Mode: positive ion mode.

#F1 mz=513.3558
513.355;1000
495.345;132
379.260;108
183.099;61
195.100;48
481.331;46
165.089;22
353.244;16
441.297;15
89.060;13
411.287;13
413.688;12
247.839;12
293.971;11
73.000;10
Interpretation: Ion formula probably C30H50NaO5+. Retention time: 4.9 min.
Assigned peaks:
- m/z 165.089 C8H14NaO2+
- m/z 183.099 C8H16NaO3+
- m/z 195.100 C9H16NaO3+
- m/z 379.260 C24H36NaO2+
- m/z 411.287 C25H40NaO3+
- m/z 481.331 C29H46NaO4+ (loss of CH4O)
- m/z 495.345 C30H48NaO4+ (loss of H2O)
- m/z 513.355 C30H50NaO5+ (precursor)

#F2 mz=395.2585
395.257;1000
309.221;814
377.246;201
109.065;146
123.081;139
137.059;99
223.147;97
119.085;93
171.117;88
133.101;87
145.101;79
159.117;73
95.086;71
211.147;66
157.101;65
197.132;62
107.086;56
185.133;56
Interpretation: Ion formula probably C26H35O3+. Retention time: 5.0 min.

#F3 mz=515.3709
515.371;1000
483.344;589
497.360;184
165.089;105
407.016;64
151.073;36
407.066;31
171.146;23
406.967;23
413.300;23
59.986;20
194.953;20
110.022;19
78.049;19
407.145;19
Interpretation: Ion formula probably C30H52NaO5+. Retention time: 5.0 min.
Assigned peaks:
- m/z 151.073 C7H12NaO2+
- m/z 165.089 C8H14NaO2+
- m/z 483.344 C29H48NaO4+ (loss of CH4O)
- m/z 497.360 C30H50NaO4+ (loss of H2O)
- m/z 515.371 C30H52NaO5+ (precursor)

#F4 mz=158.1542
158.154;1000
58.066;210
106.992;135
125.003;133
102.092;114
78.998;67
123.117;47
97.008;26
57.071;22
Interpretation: [M+H]+ of C9H19NO, probably 2,2,6,6-Tetramethyl-4-piperidinol, CC1(C)CC(O)CC(C)(C)N1. A better scan would help confirm this. Retention time: 5.2 min.
Assigned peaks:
- m/z 57.071 C4H9+
- m/z 58.066 C3H8N+
- m/z 102.092 C5H12NO+ (loss of C4H8)
- m/z 123.117 C9H15+ (loss of H2O + NH3)
- m/z 158.154 C9H20NO+ (precursor)
Structure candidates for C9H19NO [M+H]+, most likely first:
- 2,2,6,6-Tetramethyl-4-piperidinol, CC1(C)CC(O)CC(C)(C)N1, p=72%
- other, p=28%

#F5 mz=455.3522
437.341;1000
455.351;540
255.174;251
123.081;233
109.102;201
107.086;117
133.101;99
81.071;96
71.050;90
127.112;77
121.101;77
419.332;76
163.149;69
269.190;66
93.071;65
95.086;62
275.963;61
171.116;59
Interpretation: The ion is C30H47O3+. Retention time: 5.3 min.

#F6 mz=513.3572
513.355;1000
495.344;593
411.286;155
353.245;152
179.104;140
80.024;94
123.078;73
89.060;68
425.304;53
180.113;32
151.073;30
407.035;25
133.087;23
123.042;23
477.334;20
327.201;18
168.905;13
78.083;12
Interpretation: Ranked ion formulas (unconfirmed): C30H50NaO5+, score 0.13. Fragments with one fitting formula: 89.060 C4H9O2+, 80.024 C3H2N3+. Retention time: 5.3 min.

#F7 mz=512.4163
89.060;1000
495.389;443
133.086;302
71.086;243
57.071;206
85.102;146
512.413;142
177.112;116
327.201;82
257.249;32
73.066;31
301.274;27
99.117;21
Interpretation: Tentatively Dodecylheptaglycol, CCCCCCCCCCCCOCCOCCOCCOCCOCCOCCOCCO or a related isomer (C26H54O8, [M+NH4]+). Retention time: 5.4 min.
Assigned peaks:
- m/z 57.071 C4H9+
- m/z 71.086 C5H11+
- m/z 85.102 C6H13+
- m/z 89.060 C4H9O2+
- m/z 177.112 C8H17O4+
- m/z 327.201 C14H31O8+
- m/z 495.389 C26H55O8+ (loss of NH3)
- m/z 512.413 C26H58NO8+ (precursor)
Structure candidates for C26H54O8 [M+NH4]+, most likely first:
- Dodecylheptaglycol, CCCCCCCCCCCCOCCOCCOCCOCCOCCOCCOCCO, p=68%
- other, p=32%

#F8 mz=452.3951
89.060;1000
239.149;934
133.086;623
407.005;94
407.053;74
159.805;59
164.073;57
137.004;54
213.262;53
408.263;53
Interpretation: [M+NH4]+ of C24H50O6; probably CCCCCCCCCCCCCCOCCOCCOCCOCCOCCO or a near isomer. Likely class: Organooxygen compounds. Retention time: 6.0 min.
Assigned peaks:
- m/z 239.149 C10H23O6+
Structure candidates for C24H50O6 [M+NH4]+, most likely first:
- CCCCCCCCCCCCCCOCCOCCOCCOCCOCCO, p=73%
- other, p=27%

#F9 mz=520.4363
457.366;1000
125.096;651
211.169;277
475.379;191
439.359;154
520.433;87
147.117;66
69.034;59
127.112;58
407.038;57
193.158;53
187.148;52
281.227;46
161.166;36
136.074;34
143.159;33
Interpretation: Ion C32H58NO4+, likely [M+NH4]+ of C32H54O4; structure open. Retention time: 6.1 min.

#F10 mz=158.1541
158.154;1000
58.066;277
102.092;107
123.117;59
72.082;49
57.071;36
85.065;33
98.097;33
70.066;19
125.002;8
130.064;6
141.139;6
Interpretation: [M+H]+ of C9H19NO, probably 2,2,6,6-Tetramethyl-4-piperidinol, CC1(C)CC(O)CC(C)(C)N1. Retention time: 6.2 min.
Assigned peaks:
- m/z 57.071 C4H9+
- m/z 58.066 C3H8N+
- m/z 70.066 C4H8N+ (loss of C5H12O)
- m/z 72.082 C4H10N+ (loss of C5H10O)
- m/z 85.065 C5H9O+ (loss of C4H11N)
- m/z 98.097 C6H12N+ (loss of C3H8O)
- m/z 102.092 C5H12NO+ (loss of C4H8)
- m/z 123.117 C9H15+ (loss of H2O + NH3)
- m/z 158.154 C9H20NO+ (precursor)
Structure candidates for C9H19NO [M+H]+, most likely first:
- 2,2,6,6-Tetramethyl-4-piperidinol, CC1(C)CC(O)CC(C)(C)N1, p=76%
- other, p=24%

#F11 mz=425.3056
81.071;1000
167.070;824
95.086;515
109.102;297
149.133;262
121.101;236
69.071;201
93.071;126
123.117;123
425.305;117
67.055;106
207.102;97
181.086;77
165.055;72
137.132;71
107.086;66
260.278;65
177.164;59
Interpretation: Ion C28H41O3+, likely [M+H]+ of C28H40O3; structure open. Retention time: 6.8 min.
Assigned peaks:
- m/z 67.055 C5H7+
- m/z 69.071 C5H9+
- m/z 81.071 C6H9+
- m/z 93.071 C7H9+
- m/z 95.086 C7H11+
- m/z 107.086 C8H11+
- m/z 109.102 C8H13+
- m/z 121.101 C9H13+
- m/z 123.117 C9H15+
- m/z 137.132 C10H17+
- m/z 149.133 C11H17+
- m/z 165.055 C9H9O3+
- m/z 167.070 C9H11O3+
- m/z 177.164 C13H21+
- m/z 181.086 C10H13O3+
- m/z 207.102 C12H15O3+
- m/z 425.305 C28H41O3+ (precursor)
Structure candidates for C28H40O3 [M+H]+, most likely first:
- COC1=CC(=O)C(C)=C(CC=C(C)CCC=C(C)CCC=C(C)CCC=C(C)C)C1=O, p=45%
- COC1=CC(=O)C(CC=C(C)CCC=C(C)CCC=C(C)CCC=C(C)C)=C(C)C1=O (in silico), p=3%
- other, p=52%

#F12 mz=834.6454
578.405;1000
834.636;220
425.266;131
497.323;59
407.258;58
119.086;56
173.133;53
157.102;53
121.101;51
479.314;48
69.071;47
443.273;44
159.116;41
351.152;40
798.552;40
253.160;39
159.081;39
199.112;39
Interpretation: Fragments with one fitting formula: 173.133 C13H17+, 157.102 C12H13+, 121.101 C9H13+, 119.086 C9H11+. Retention time: 7.0 min.

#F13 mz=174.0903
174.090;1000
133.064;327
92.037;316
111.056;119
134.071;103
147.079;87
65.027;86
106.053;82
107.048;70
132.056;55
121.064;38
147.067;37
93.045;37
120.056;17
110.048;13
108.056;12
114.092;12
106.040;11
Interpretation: Precursor loses HCN to 147.079. Fragments with one fitting formula: 134.071 C7H8N3+, 132.056 C7H6N3+, 120.056 C6H6N3+. Retention time: 7.8 min.

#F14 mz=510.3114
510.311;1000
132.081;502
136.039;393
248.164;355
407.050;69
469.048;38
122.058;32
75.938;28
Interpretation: [M+H]+ of C33H39N3O2, probably Cyasorb, CCCCCCCCOc1ccc(-c2nc(-c3ccc(C)cc3C)nc(-c3ccc(C)cc3C)n2)c(O)c1. Retention time: 7.8 min.
Assigned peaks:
- m/z 132.081 C9H10N+
- m/z 136.039 C7H6NO2+
- m/z 248.164 C15H22NO2+
- m/z 510.311 C33H40N3O2+ (precursor)
Structure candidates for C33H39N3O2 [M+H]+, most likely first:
- Cyasorb, CCCCCCCCOc1ccc(-c2nc(-c3ccc(C)cc3C)nc(-c3ccc(C)cc3C)n2)c(O)c1, p=81%
- CCCCC(CC)COc1ccc(-c2nc(-c3ccc(C)cc3C)nc(-c3ccc(C)cc3C)n2)c(O)c1, p=3%
- other, p=16%

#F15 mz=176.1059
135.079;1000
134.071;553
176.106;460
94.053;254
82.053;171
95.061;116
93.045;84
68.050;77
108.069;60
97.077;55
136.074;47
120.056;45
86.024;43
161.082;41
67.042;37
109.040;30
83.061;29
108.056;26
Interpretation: Fragments with one fitting formula: 134.071 C7H8N3+, 97.077 C5H9N2+, 68.050 C4H6N+. Retention time: 8.0 min.

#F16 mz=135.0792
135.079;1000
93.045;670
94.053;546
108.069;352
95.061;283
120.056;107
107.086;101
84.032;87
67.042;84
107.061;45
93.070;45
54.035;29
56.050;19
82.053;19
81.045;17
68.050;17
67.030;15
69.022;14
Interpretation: Precursor loses HCN to 108.069. Fragments with one fitting formula: 120.056 C6H6N3+, 107.086 C8H11+, 107.061 C6H7N2+, 95.061 C5H7N2+, 93.070 C7H9+, 93.045 C5H5N2+. Retention time: 8.2 min.

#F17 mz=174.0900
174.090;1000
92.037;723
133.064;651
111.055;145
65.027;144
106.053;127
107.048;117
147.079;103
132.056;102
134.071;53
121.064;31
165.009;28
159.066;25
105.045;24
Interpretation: Precursor loses HCN to 147.079. Fragments with one fitting formula: 134.071 C7H8N3+, 132.056 C7H6N3+. Retention time: 8.3 min.

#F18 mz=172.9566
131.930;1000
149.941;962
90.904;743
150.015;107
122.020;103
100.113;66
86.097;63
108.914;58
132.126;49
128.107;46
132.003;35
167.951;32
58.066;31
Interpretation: Likely inorganic or metal-containing ion. Retention time: 8.4 min.

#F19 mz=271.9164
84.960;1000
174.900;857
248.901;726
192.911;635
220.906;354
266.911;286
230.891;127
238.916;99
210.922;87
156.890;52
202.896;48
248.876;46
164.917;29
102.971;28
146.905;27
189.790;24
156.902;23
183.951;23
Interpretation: Likely inorganic or metal-containing ion. Retention time: 8.5 min.

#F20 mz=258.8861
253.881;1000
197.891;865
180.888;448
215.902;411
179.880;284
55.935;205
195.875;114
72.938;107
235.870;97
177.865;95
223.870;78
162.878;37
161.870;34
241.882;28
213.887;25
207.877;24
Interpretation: Likely inorganic or metal-containing ion. Retention time: 8.6 min.

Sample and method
Species: Aglaia simplicifolia
MS platform: Q Exactive
This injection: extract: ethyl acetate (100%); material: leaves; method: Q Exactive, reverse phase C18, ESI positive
Dataset: sdiv ecometabolomics toydataset
Tags: ecometabolomics
